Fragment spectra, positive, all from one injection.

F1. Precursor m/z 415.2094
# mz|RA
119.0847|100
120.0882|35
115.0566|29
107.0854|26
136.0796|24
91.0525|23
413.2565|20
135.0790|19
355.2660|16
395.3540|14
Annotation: Ion C22H32NaO6+, likely [M+Na]+ of C22H32O6; structure open. RT 4.0 min.

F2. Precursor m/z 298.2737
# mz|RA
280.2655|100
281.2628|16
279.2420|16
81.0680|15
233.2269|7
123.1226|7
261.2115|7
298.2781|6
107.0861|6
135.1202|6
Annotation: Ion formula C18H36NO2+; adduct and structure open. RT 4.1 min.

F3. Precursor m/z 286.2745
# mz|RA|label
268.2641|100|C17H34NO+ (H2O lost)
269.2691|20|
268.2201|11|
268.2047|10|
238.2514|10|C16H32N+ (CH4O2 lost)
79.0528|7|
251.2159|6|
95.0853|4|C7H11+
268.1503|4|
239.2616|4|
Annotation: Ion formula C17H36NO2+; adduct and structure open. A better scan would help confirm this. RT 4.1 min.
Structure candidates for C17H35NO2 [M+H]+, most likely first: 12-hydroxyheptadecanamide, CCCCCC(O)CCCCCCCCCCC(N)=O 5%; 12-hydroxy-N-methylhexadecanamide, CCCCC(O)CCCCCCCCCCC(=O)NC 3%; something else 92%

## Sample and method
Organism: Homo sapiens
Mass spectrometer: maXis
Material: feces
Method: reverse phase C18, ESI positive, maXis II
Clinical group: healthy
Extract: methanol-water (1:1)
Title: twin study
